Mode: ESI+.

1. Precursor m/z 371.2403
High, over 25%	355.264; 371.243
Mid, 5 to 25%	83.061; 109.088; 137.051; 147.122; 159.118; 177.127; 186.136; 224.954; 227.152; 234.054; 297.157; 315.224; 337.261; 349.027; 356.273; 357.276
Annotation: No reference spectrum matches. No formula scored well. By mass alone: 159.118 C12H15+, 83.061 C4H7N2+. RT = 265 s

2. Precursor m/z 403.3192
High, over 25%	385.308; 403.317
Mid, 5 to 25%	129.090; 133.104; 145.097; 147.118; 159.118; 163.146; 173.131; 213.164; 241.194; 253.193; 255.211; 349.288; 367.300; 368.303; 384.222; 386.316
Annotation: Tentatively CC(CCC(O)CCO)C1CCC2C3C(O)CC4CC(O)CCC4(C)C3CC(O)C12C or a related isomer (C26H46O5, [M+H-2H2O]+). Class: Steroids and steroid derivatives. Estimated probability 0.63. RT = 267 s

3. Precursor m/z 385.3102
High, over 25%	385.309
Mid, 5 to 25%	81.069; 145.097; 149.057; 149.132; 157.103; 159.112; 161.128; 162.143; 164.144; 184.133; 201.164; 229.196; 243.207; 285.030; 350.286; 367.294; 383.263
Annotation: Best ion formula, uncertain: C26H41O2+. This scan alone may not settle the call. RT = 267 s

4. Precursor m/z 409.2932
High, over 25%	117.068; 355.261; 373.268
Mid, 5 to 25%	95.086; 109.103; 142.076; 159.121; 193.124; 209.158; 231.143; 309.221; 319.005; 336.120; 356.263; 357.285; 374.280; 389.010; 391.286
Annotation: Fragments: 355.261 C24H35O2+, 309.221 C22H29O+, 193.124 C12H17O2+, 95.086 C7H11+. Composition C24H41O5+; not identified further. RT = 267 s

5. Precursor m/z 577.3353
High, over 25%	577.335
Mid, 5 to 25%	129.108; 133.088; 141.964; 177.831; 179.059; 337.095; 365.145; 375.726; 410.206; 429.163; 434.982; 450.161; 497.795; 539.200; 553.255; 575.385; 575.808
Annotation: Composition C30H50NaO9+; not identified further. This ion alone may not settle the call. RT = 269 s

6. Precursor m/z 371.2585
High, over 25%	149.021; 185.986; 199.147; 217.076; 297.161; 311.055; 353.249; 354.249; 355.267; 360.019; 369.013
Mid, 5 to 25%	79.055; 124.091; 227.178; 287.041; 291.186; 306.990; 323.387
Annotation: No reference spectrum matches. No formula scored well. Precursor loses H2O to 353.249. By mass alone: 79.055 C6H7+. RT = 269 s

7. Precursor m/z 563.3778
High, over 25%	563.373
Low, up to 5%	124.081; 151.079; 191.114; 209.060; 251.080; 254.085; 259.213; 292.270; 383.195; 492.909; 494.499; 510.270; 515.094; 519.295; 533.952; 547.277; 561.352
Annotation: Best ion formula, uncertain: C27H56NaO10+. This ion alone may not settle the call. RT = 276 s

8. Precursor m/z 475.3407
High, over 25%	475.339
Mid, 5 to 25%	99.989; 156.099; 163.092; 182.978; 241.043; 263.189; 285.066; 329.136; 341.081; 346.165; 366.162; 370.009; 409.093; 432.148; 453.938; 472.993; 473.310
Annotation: Best ion formula, uncertain: C29H47O5+. This scan alone may not settle the call. RT = 276 s

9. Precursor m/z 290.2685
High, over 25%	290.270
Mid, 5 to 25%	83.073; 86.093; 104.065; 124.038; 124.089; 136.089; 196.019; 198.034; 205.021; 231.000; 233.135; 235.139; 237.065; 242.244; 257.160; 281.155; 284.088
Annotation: Best ion formula, uncertain: C16H36NO3+. This scan alone may not settle the call. RT = 280 s

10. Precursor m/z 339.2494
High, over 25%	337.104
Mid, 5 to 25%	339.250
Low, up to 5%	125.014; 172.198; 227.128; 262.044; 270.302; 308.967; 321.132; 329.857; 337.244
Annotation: Best ion formula, uncertain: C18H36NaO4+. This scan alone may not settle the call. Some main peaks are unassigned, so the spectrum may be mixed. RT = 284 s

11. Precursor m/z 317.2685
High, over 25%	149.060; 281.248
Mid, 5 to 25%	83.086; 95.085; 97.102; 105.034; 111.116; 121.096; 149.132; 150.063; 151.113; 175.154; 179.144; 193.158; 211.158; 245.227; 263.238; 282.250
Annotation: Likely formula C18H36O4 ([M+H]+, ion C18H37O4+). RT = 284 s

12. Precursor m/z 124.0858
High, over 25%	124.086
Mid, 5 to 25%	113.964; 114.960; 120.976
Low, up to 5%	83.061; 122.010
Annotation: Composition C6H10N3+; not identified further. This scan alone may not settle the call. RT = 286 s

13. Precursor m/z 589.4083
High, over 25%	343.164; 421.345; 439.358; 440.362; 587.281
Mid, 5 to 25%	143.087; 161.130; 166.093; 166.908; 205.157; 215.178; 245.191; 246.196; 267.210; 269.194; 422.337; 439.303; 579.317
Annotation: Composition C35H57O7+; not identified further. RT = 287 s

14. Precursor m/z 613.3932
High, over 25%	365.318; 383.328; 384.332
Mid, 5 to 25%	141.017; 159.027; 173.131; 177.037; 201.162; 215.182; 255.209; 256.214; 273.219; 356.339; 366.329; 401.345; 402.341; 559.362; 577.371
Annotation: Composition C33H57O10+; not identified further. This scan alone may not settle the call. Estimated probability 0.91. RT = 289 s.
Ranked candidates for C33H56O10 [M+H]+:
  cholestane-3,7,12,25-tetrol-3-glucuronide, CC(CCCC(C)(C)O)C1CCC2C3C(O)CC4CC(OC5OC(C(=O)O)C(O)C(O)C5O)CCC4(C)C3CC(O)C12C 0.19
  CC(C)CC(CC(C)C1CCC2C3C(O)CC4CC(O)CCC4(C)C3CC(O)C12C)OC1OC(C(=O)O)C(O)C(O)C1O 0.04
  not listed 0.77

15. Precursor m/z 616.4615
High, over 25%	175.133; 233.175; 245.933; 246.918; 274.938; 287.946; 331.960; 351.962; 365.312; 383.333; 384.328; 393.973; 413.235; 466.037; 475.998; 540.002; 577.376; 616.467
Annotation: Composition C30H66NO11+; not identified further. This scan alone may not settle the call. Some main peaks are unassigned, so the spectrum may be mixed. RT = 291 s

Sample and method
Sample origin: Homo sapiens
MS platform: impact
Material: feces
Method: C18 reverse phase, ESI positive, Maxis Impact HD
Time: day 18
Extract: ethanol-water (9:1)
Clinical group: healthy
Dataset: Malawi Legume Study
Accession: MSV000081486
